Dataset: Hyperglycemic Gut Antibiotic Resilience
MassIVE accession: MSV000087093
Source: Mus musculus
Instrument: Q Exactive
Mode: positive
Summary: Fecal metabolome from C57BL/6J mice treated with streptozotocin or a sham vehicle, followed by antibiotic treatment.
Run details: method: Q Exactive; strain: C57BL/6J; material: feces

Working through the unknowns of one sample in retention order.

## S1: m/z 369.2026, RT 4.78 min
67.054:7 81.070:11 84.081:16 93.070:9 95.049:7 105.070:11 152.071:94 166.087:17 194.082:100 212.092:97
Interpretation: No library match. Tentative formulas, best first: C18H29N2O6+ (100% of fragment height). Under C18H29N2O6+: fragment formulas: 212.092 C10H14NO4+, 194.082 C10H12NO3+, 166.087 C9H12NO2+, 152.071 C8H10NO2+, 105.070 C8H9+, 95.049 C6H7O+, 93.070 C7H9+, 84.081 C5H10N+, 81.070 C6H9+, 67.054 C5H7+.

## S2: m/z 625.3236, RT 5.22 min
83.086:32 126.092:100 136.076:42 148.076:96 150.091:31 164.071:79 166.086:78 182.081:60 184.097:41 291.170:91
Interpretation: Tentative composition C33H45N4O8+.
Peaks: 83.086: C6H11+ | 126.092: C7H12NO+ | 136.076: C8H10NO+ | 148.076: C9H10NO+ | 150.091: C9H12NO+ | 164.071: C9H10NO2+ | 166.086: C9H12NO2+ | 182.081: C9H12NO3+ | 184.097: C9H14NO3+ | 291.170: C16H23N2O3+

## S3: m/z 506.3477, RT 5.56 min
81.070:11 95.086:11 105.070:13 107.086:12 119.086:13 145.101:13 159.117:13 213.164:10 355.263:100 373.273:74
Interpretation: Tentative composition C29H48NO6+.
Peaks: 81.070: C6H9+ | 95.086: C7H11+ | 105.070: C8H9+ | 107.086: C8H11+ | 119.086: C9H11+ | 145.101: C11H13+ | 159.117: C12H15+ | 213.164: C16H21+ | 355.263: C24H35O2+ | 373.273: C24H37O3+

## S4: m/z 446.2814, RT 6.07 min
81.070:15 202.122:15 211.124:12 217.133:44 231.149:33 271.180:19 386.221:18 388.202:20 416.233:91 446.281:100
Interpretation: Tentative composition C28H36N3O2+.
Peaks: 81.070: C6H9+ | 202.122: C13H16NO+ | 211.124: C14H15N2+ | 217.133: C13H17N2O+ | 231.149: C14H19N2O+ | 271.180: C17H23N2O+ | 386.221: C25H28N3O+ (loss of C3H8O) | 388.202: C24H26N3O2+ (loss of C4H10) | 416.233: C26H30N3O2+ (loss of C2H6) | 446.281: precursor

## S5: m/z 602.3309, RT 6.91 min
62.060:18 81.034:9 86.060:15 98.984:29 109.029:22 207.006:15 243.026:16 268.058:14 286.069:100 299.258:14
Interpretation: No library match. Tentative formulas, best first: C31H49NNaO9+ (93% of fragment height). Small ions: 109.029 C6H5O2+, 86.060 C4H8NO+, 81.034 C5H5O+, 62.060 C2H8NO+.

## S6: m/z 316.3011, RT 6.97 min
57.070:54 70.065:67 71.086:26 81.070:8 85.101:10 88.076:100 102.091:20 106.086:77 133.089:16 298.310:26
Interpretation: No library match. Formula: undetermined. Small ions: 106.086 C4H12NO2+, 102.091 C5H12NO+, 88.076 C4H10NO+, 85.101 C6H13+, 81.070 C6H9+, 71.086 C5H11+, 70.065 C4H8N+, 57.070 C4H9+. Commonly read as 70.065 (proline immonium), though other structures fit.

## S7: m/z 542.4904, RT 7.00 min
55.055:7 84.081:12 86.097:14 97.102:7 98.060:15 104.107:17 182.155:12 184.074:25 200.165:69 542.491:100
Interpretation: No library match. Formula: undetermined. Small ions: 104.107 C5H14NO+, 98.060 C5H8NO+, 97.102 C7H13+, 86.097 C5H12N+, 84.081 C5H10N+, 55.055 C4H7+. Commonly read as 104.107 (choline), 84.081 (lysine or pipecolate immonium), though other structures fit.

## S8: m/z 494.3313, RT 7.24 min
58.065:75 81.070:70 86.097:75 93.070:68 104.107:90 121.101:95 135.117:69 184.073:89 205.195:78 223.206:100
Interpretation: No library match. Tentative formulas, best first: C28H48NO4S+ (91% of fragment height); C24H48NO9+ (91% of fragment height). Under C28H48NO4S+: fragments: 223.206 C15H27O+, 205.195 C15H25+, 135.117 C10H15+, 121.101 C9H13+, 104.107 C5H14NO+, 93.070 C7H9+, 86.097 C5H12N+, 81.070 C6H9+, 58.065 C3H8N+.

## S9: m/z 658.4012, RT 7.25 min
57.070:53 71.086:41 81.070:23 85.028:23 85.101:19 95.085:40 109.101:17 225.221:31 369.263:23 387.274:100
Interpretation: Tentative composition C30H60NO14+.
Peaks: 57.070: C4H9+ | 71.086: C5H11+ | 81.070: C6H9+ | 85.028: C4H5O2+ | 85.101: C6H13+ | 95.085: C7H11+ | 109.101: C8H13+ | 225.221: C15H29O+ | 387.274: C21H39O6+

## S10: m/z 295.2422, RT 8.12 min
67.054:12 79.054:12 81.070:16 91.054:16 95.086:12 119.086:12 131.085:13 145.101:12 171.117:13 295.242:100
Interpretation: Tentative composition C22H31+.
Peaks: 67.054: C5H7+ | 79.054: C6H7+ | 81.070: C6H9+ | 91.054: C7H7+ | 95.086: C7H11+ | 119.086: C9H11+ | 131.085: C10H11+ | 145.101: C11H13+ | 171.117: C13H15+ | 295.242: precursor

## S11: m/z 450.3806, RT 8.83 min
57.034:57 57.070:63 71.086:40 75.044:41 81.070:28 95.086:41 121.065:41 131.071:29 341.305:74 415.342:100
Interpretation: Tentatively 3-(2,3-Dihydroxypropoxy)-2-hydroxypropyl stearate, CCCCCCCCCCCCCCCCCC(=O)OCC(O)COCC(O)CO or a related isomer (C24H48O6, [M+NH4]+).
Peaks: 57.034: C3H5O+ | 57.070: C4H9+ | 71.086: C5H11+ | 75.044: C3H7O2+ | 81.070: C6H9+ | 95.086: C7H11+ | 121.065: C8H9O+ | 131.071: C6H11O3+ | 341.305: C21H41O3+ | 415.342: C24H47O5+ (loss of H2O + NH3)
Candidates for C24H48O6 [M+NH4]+, with the chance of each: 3-(2,3-Dihydroxypropoxy)-2-hydroxypropyl stearate, CCCCCCCCCCCCCCCCCC(=O)OCC(O)COCC(O)CO, p=0.53 | CCCCCCCCCCCCCCCCCC(=O)OC(CO)COCC(O)CO, p=0.09 | CC(C)CCCCCCCCCCCCCCC(=O)OCC(O)COCC(O)CO, p=0.05 | [2-(2,3-dihydroxypropoxy)-3-hydroxypropyl] octadecanoate, CCCCCCCCCCCCCCCCCC(=O)OCC(CO)OCC(O)CO, p=0.03 | other, p=0.30

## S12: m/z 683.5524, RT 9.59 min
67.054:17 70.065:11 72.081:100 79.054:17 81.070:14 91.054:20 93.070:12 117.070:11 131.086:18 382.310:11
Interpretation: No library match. Tentative formulas, best first: C46H71N2O2+ (84% of fragment height). Small ions: 131.086 C10H11+, 117.070 C9H9+, 93.070 C7H9+, 91.054 C7H7+, 81.070 C6H9+, 79.054 C6H7+, 72.081 C4H10N+, 70.065 C4H8N+, 67.054 C5H7+. Commonly read as 91.054 (benzyl or tropylium), though other structures fit.

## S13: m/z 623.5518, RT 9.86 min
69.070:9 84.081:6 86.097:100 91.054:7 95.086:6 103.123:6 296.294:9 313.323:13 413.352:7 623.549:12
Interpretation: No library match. Tentative formulas, best first: C41H71N2O2+ (89% of fragment height). Small ions: 103.123 C5H15N2+, 95.086 C7H11+, 91.054 C7H7+, 86.097 C5H12N+, 84.081 C5H10N+, 69.070 C5H9+. Commonly read as 86.097 (leucine or isoleucine immonium), though other structures fit.
